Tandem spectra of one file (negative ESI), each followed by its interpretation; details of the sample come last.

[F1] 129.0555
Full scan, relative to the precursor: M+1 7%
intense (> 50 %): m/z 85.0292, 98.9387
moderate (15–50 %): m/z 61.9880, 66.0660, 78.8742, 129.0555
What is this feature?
Ion formula C6H9O3-; adduct and structure open. This scan alone may not settle the call. Some main peaks are unassigned, so the spectrum may be mixed. It comes off at 4.5 min. Energy setting: 35.

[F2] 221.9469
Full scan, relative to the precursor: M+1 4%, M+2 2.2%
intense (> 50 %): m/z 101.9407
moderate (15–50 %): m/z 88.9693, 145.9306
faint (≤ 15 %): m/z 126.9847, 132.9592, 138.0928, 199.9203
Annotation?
Reads as inorganic or metal-containing ion. Estimated probability 0.80. It comes off at 4.5 min. Energy setting: 35.

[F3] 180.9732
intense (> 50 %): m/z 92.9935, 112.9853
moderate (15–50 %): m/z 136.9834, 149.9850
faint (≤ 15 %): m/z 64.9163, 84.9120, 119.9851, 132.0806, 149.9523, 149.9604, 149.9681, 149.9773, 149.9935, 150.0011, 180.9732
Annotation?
[M-H+HCOONa]- of C2HF3O2, probably Trifluoroacetic acid, O=C(O)C(F)(F)F. This ion alone may not settle the call. Estimated probability 0.74. The spectrum may be mixed. It comes off at 4.5 min. Energy setting: 35.
Annotated peaks: 112.9853 C2F3O2- (CHNaO2 lost); 136.9834 C2HF3NaO2- (CO2 lost); 180.9732 C3HF3NaO4- precursor

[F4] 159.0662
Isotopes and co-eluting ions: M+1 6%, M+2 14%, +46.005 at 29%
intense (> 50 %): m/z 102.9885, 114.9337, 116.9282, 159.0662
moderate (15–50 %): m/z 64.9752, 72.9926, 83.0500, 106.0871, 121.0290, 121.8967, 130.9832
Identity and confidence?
Ion formula C7H11O4-; adduct and structure open. This scan alone may not settle the call. Some main peaks are unassigned, so the spectrum may be mixed. It comes off at 4.4 min. Energy setting: 35.

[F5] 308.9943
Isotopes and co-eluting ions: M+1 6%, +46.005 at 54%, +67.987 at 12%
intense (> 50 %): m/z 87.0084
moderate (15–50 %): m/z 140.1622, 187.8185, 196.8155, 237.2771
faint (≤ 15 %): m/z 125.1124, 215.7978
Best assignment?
Reads as inorganic or metal-containing ion. This scan alone may not settle the call. Estimated probability 0.78. It comes off at 4.5 min. Energy setting: 35.

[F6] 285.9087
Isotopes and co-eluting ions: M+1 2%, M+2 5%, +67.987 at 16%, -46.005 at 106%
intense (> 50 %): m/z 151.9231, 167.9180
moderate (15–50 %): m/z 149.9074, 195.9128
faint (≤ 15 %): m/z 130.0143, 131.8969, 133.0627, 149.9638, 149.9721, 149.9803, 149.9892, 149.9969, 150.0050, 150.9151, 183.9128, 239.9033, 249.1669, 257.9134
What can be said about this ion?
Reads as inorganic or metal-containing ion. Estimated probability 0.80. It comes off at 4.5 min. Energy setting: 35.

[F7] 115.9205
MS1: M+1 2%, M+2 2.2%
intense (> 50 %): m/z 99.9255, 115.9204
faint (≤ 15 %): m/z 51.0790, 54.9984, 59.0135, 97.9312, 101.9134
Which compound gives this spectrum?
Reads as inorganic or metal-containing ion. Estimated probability 0.65. It comes off at 4.5 min. Energy setting: 35.

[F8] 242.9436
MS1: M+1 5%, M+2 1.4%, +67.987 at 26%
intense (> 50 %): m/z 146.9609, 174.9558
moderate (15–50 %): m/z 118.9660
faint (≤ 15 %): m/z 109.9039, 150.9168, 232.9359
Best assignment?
Reads as inorganic or metal-containing ion. This scan alone may not settle the call. Estimated probability 0.78. It comes off at 4.5 min. Energy setting: 35.

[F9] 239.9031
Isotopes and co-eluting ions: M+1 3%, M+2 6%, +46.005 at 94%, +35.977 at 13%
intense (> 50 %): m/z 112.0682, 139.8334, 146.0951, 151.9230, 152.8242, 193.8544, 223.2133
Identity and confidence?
Best ion formula, uncertain: C6HCl3NO3-. This scan alone may not settle the call. Some main peaks are unassigned, so the spectrum may be mixed. It comes off at 4.5 min. Energy setting: 35.

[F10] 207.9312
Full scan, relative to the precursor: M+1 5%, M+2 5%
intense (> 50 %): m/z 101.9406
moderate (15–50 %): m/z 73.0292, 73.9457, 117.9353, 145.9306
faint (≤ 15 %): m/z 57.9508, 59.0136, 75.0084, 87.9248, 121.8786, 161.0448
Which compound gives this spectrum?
Reads as inorganic or metal-containing ion. Estimated probability 0.80. It comes off at 4.4 min. Energy setting: 35.

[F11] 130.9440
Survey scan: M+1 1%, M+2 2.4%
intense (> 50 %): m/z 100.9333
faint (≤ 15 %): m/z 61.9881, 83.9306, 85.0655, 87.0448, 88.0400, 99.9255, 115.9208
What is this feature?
Reads as inorganic or metal-containing ion. Estimated probability 0.80. It comes off at 4.5 min. Energy setting: 35.

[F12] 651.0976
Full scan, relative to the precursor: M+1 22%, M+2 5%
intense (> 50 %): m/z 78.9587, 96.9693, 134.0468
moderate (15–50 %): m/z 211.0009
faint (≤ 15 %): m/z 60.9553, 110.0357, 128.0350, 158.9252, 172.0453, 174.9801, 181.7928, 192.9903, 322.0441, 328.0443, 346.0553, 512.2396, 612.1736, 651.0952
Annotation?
Ion C19H25N8O14P2-, likely [M-H]- of C19H26N8O14P2; structure open. Likely class: Pyrimidine nucleotides. Estimated probability 0.98. It comes off at 4.5 min. Energy setting: 35.
Chance of each structure for C19H26N8O14P2 [M-H]-: Nc1ccn(C2OC(COP(=O)(O)OC3C(CO)OC(n4cnc5c(N)ncnc54)C3O)C(OP(=O)(O)O)C2O)c(=O)n1 0.17; Nc1ccn(C2OC(COP(=O)(O)OC3C(COP(=O)(O)O)OC(n4cnc5c(N)ncnc54)C3O)C(O)C2O)c(=O)n1 0.06; Nc1ccn(C2OC(CO)C(OP(=O)(O)OCC3OC(n4cnc5c(N)ncnc54)C(O)C3OP(=O)(O)O)C2O)c(=O)n1 (in silico) 0.05; Nc1ccn(C2OC(COP(=O)(O)OC3C(CO)OC(n4cnc5c(N)ncnc54)C3OP(=O)(O)O)C(O)C2O)c(=O)n1 0.04; other 0.68
Annotated peaks: 78.9587 O3P-; 96.9693 H2O4P-; 110.0357 C4H4N3O-; 134.0468 C5H4N5-; 174.9801 C5H4O5P-; 192.9903 C5H6O6P-; 211.0009 C5H8O7P-; 322.0441 C9H13N3O8P-; 328.0443 C10H11N5O6P-; 651.0952 C19H25N8O14P2- precursor

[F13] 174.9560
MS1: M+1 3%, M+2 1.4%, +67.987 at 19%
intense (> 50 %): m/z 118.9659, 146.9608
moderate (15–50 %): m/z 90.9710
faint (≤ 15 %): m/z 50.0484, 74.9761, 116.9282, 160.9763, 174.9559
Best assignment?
Likely calcium adduct ion: CaC3H3O6-. Estimated probability 0.89. It comes off at 4.5 min. Energy setting: 35.

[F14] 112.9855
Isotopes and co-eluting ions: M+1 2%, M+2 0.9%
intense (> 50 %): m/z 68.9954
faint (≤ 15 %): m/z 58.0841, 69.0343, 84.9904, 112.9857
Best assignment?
[M-H]- of C2HF3O2, probably Trifluoroacetic acid, O=C(O)C(F)(F)F. Likely class: Carboxylic acids and derivatives. Estimated probability 0.81. It comes off at 4.5 min. Energy setting: 35.
Chance of each structure for C2HF3O2 [M-H]-: Trifluoroacetic acid, O=C(O)C(F)(F)F 0.81; other 0.19
Annotated peaks: 68.9954 CF3- (CO2 lost); 84.9904 CF3O- (CO lost); 112.9857 C2F3O2- precursor

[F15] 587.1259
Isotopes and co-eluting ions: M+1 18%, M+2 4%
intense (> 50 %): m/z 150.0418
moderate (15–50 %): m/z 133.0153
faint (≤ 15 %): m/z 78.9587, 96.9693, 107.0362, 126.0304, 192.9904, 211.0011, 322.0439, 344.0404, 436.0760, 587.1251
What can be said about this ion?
Tentatively Nc1ccn(C2OC(COP(=O)(O)OC3C(CO)OC(n4cnc5c(=O)[nH]c(N)nc54)C3O)C(O)C2O)c(=O)n1 or a related isomer (C19H25N8O12P, [M-H]-). Estimated probability 0.52. It comes off at 4.6 min. Energy setting: 35.
Chance of each structure for C19H25N8O12P [M-H]-: Nc1ccn(C2OC(COP(=O)(O)OC3C(CO)OC(n4cnc5c(=O)[nH]c(N)nc54)C3O)C(O)C2O)c(=O)n1 0.42; Nc1ccn(C2OC(CO)C(OP(=O)(O)OCC3OC(n4cnc5c(=O)[nH]c(N)nc54)C(O)C3O)C2O)c(=O)n1 0.24; N=c1ccn(C2OC(CO)C(O)C2OP(=O)(O)OCC2OC(n3cnc4c(O)nc(=N)[nH]c43)C(O)C2O)c(O)n1 0.08; Nc1ccn(C2OC(COP(=O)(O)OC3C(O)C(CO)OC3n3cnc4c(=O)[nH]c(N)nc43)C(O)C2O)c(=O)n1 0.04; Nc1ccn(C2OC(COP(=O)(O)OCC3OC(n4cnc5c(=O)[nH]c(N)nc54)C(O)C3O)C(O)C2O)c(=O)n1 0.04; other 0.18
Annotated peaks: 78.9587 O3P-; 96.9693 H2O4P-; 150.0418 C5H4N5O-; 211.0011 C5H8O7P-; 587.1251 C19H24N8O12P- precursor

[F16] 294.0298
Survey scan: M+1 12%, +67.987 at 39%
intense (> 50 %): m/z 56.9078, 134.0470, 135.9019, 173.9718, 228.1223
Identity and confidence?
Reads as inorganic or metal-containing ion. Estimated probability 0.65. It comes off at 4.5 min. Energy setting: 35.

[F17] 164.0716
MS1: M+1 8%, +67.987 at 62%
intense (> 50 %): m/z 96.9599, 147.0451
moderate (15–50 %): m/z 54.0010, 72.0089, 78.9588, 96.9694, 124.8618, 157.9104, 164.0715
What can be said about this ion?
Best ion formula, uncertain: C9H10NO2-. This scan alone may not settle the call. Some main peaks are unassigned, so the spectrum may be mixed. It comes off at 4.5 min. Energy setting: 35.

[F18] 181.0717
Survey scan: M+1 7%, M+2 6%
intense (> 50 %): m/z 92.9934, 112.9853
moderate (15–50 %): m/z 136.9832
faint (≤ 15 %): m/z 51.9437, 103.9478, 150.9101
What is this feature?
Best ion formula, uncertain: C6H13O6-. Some main peaks are unassigned, so the spectrum may be mixed. It comes off at 4.5 min. Energy setting: 35.

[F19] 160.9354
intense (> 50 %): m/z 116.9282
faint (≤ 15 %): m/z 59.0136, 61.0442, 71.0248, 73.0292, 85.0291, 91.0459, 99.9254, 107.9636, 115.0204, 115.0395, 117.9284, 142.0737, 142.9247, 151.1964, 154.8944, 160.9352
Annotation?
Reads as inorganic or metal-containing ion. Estimated probability 0.80. It comes off at 4.5 min. Energy setting: 35.

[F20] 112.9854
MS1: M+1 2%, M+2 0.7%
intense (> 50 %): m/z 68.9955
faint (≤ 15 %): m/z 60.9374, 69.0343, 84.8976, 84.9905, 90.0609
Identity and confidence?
[M-H]- of C2HF3O2, probably Trifluoroacetic acid, O=C(O)C(F)(F)F. Likely class: Carboxylic acids and derivatives. Estimated probability 0.81. It comes off at 4.5 min. Energy setting: 35.
Chance of each structure for C2HF3O2 [M-H]-: Trifluoroacetic acid, O=C(O)C(F)(F)F 0.81; other 0.19
Annotated peaks: 68.9955 CF3- (CO2 lost); 84.9905 CF3O- (CO lost)

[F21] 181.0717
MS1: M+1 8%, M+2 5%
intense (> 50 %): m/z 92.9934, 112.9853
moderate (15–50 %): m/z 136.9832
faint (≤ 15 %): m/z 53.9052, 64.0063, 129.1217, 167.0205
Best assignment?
Best ion formula, uncertain: C6H13O6-. Some main peaks are unassigned, so the spectrum may be mixed. It comes off at 4.4 min. Energy setting: 35.

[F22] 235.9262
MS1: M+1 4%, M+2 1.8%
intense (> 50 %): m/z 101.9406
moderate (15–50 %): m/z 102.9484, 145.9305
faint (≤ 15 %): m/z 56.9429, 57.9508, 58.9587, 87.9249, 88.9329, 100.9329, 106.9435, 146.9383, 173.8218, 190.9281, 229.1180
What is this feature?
Reads as inorganic or metal-containing ion. Estimated probability 0.80. It comes off at 4.5 min. Energy setting: 35.

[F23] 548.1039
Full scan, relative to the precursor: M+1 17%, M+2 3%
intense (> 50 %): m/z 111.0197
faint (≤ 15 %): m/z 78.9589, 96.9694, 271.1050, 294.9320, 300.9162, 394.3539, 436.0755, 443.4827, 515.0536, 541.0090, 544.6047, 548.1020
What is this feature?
Tentatively Nc1ccn(C2OC(COP(=O)(O)OC3C(CO)OC(n4ccc(=O)[nH]c4=O)C3O)C(O)C2O)c(=O)n1 or a related isomer (C18H24N5O13P, [M-H]-). Likely class: Pyrimidine nucleotides. Estimated probability 0.52. It comes off at 4.5 min. Energy setting: 35.
Chance of each structure for C18H24N5O13P [M-H]-: Nc1ccn(C2OC(COP(=O)(O)OC3C(CO)OC(n4ccc(=O)[nH]c4=O)C3O)C(O)C2O)c(=O)n1 0.34; Nc1ccn(C2OC(CO)C(OP(=O)(O)OCC3OC(n4ccc(=O)[nH]c4=O)C(O)C3O)C2O)c(=O)n1 0.34; Nc1ccn(C2OC(COP(=O)(O)OC3C(O)C(CO)OC3n3ccc(=O)[nH]c3=O)C(O)C2O)c(=O)n1 0.03; other 0.29
Annotated peaks: 78.9589 O3P-; 96.9694 H2O4P-; 111.0197 C4H3N2O2-; 436.0755 C14H19N3O11P-; 548.1020 C18H23N5O13P- precursor

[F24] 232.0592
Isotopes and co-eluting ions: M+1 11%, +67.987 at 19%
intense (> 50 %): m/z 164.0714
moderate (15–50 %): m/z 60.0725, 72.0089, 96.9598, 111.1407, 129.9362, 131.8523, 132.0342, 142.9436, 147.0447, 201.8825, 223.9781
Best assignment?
Best ion formula, uncertain: C10H11NNaO4-. This ion alone may not settle the call. Some main peaks are unassigned, so the spectrum may be mixed. It comes off at 4.5 min. Energy setting: 35.

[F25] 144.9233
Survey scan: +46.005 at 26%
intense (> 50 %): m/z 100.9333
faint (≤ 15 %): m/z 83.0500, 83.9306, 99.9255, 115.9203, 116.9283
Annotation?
Reads as inorganic or metal-containing ion. Estimated probability 0.80. It comes off at 4.5 min. Energy setting: 35.

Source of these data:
Sample origin: Homo sapiens
Mass spectrometer: Thermo Fusion Tribrid Orbitrap
This injection: treatment: before FMT-AID; clinical group: ulcerative colitis; material: colon biopsy; chromatography: Reversed phase; ACQUITY UPLC CSH C18 (100 x 1 mm, 1.7 um); sample source: Biopsy; factor: Pre-FMT
Title: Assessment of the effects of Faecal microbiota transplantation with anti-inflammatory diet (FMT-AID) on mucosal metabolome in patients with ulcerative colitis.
